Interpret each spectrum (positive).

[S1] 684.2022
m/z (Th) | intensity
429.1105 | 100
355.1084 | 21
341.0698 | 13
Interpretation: Likely siloxane background ion. This scan alone may not settle the call. (p = 0.93). Observed at 420 s.

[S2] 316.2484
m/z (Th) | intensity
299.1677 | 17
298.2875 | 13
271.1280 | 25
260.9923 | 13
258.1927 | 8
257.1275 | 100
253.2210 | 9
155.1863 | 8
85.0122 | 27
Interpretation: Tentative composition C17H34NO4+. This scan alone may not settle the call. Much of the strong signal is not assigned to this ion. Observed at 364 s.

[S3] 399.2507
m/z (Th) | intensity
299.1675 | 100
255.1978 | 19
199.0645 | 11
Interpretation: Composition C18H40O7P+; not identified further. This scan alone may not settle the call. Much of the strong signal is not assigned to this ion. Observed at 464 s.

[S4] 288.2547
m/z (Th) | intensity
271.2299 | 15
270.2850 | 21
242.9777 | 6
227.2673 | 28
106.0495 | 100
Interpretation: [M+H]+ of C16H33NO3; probably Lauryl diethanolamide, CCCCCCCCCCCC(=O)N(CCO)CCO or a near isomer. Likely class: Fatty Acyls. This scan alone may not settle the call. (p = 0.81). Observed at 446 s.
Peaks:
- 106.0495: C3H8NO3+
Structure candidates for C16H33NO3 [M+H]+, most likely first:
- Lauryl diethanolamide, CCCCCCCCCCCC(=O)N(CCO)CCO (0.81)
- other (0.19)

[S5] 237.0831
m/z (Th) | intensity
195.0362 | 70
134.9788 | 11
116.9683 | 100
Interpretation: Likely calcium adduct ion: CaC8H21O3S+. (p = 0.93). Observed at 389 s.

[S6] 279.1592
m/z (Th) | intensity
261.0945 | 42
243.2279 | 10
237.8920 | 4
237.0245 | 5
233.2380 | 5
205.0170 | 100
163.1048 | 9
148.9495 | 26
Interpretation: Composition C16H23O4+; not identified further. This scan alone may not settle the call. Much of the strong signal is not assigned to this ion. Observed at 418 s.

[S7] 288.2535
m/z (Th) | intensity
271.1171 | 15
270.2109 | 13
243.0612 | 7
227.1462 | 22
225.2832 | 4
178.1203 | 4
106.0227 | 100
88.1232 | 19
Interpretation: Composition C16H34NO3+; not identified further. This scan alone may not settle the call. Much of the strong signal is not assigned to this ion. Observed at 386 s.

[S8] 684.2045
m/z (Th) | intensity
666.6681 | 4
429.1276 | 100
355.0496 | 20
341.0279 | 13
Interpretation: Likely siloxane background ion. This scan alone may not settle the call. (p = 0.93). Observed at 358 s.

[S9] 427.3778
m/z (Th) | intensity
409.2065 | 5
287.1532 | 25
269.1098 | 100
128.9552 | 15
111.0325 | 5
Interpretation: Composition C26H51O4+; not identified further. This scan alone may not settle the call. Much of the strong signal is not assigned to this ion. Observed at 413 s.

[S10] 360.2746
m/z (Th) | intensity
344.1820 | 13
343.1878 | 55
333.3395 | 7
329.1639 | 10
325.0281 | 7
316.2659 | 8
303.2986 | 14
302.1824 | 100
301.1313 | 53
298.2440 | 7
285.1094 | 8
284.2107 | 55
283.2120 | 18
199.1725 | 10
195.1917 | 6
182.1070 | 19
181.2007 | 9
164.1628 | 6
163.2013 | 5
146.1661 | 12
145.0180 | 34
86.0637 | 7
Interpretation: Composition C19H38NO5+; not identified further. This scan alone may not settle the call. Much of the strong signal is not assigned to this ion. Observed at 373 s.

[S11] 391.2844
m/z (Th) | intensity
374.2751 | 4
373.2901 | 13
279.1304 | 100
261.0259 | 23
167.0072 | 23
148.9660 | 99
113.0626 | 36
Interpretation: Tentative composition C24H39O4+. This scan alone may not settle the call. Much of the strong signal is not assigned to this ion. Observed at 398 s.

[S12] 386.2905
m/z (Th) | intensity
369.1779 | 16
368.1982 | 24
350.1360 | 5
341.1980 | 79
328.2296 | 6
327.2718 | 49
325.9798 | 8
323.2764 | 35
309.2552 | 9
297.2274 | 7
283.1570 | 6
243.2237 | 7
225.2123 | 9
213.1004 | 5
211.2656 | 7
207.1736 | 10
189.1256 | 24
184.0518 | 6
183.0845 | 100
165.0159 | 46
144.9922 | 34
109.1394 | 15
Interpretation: Tentative composition C21H40NO5+. This scan alone may not settle the call. Much of the strong signal is not assigned to this ion. Observed at 427 s.

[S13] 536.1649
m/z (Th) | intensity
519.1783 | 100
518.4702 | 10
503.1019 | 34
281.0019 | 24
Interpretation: Likely siloxane background ion. This scan alone may not settle the call. (p = 0.93). Observed at 400 s.

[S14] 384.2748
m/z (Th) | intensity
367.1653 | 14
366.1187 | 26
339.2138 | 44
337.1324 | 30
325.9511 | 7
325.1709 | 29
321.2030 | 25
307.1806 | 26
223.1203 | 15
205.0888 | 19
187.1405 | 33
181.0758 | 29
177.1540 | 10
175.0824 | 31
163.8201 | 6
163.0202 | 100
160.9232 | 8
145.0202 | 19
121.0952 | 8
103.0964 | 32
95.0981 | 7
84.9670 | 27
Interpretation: Tentative composition C21H38NO5+. This scan alone may not settle the call. Observed at 381 s.

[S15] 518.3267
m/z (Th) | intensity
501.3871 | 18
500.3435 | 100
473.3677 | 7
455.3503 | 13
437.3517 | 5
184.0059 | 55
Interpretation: Composition C26H49NO7P+; not identified further. This scan alone may not settle the call. Much of the strong signal is not assigned to this ion. Observed at 444 s.

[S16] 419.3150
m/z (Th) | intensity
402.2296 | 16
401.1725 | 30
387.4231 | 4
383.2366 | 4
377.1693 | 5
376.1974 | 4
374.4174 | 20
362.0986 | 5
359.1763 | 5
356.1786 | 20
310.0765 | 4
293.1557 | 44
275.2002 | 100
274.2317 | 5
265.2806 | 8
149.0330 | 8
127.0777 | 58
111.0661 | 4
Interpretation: Tentative composition C26H43O4+. Much of the strong signal is not assigned to this ion. Observed at 368 s.

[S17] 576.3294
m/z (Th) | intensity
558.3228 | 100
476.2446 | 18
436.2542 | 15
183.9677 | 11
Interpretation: Composition C28H51NO9P+; not identified further. This scan alone may not settle the call. Observed at 362 s.

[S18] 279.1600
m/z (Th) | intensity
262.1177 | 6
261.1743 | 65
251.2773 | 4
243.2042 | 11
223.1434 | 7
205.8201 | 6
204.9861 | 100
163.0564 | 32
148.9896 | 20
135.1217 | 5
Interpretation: Tentative composition C16H23O4+. This scan alone may not settle the call. Much of the strong signal is not assigned to this ion. Observed at 357 s.

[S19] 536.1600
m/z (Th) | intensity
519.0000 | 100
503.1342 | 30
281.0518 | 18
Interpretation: Likely siloxane background ion. This scan alone may not settle the call. (p = 0.93). Observed at 462 s.

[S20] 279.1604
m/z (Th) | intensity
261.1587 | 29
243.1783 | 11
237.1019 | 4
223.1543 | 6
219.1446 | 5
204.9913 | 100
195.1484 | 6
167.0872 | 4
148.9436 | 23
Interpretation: Composition C16H23O4+; not identified further. This scan alone may not settle the call. Much of the strong signal is not assigned to this ion. Observed at 482 s.

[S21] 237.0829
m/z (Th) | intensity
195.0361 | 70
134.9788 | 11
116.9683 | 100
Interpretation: Likely calcium adduct ion: CaC8H21O3S+. (p = 0.93). Observed at 452 s.

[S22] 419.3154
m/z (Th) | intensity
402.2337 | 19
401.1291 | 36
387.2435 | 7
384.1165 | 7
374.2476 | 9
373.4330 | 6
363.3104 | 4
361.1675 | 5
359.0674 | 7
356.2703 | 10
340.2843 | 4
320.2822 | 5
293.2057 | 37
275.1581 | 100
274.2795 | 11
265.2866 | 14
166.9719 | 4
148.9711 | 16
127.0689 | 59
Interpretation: Tentative composition C26H43O4+. Much of the strong signal is not assigned to this ion. Observed at 439 s.

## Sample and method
Species: Mus musculus
Mass spectrometer: LTQ Orbitrap Velos
This injection: material: lung; time: 1 days; method: lipidomics LC-MS/MS positive mode, LTQ Orbitrap Velos
Dataset: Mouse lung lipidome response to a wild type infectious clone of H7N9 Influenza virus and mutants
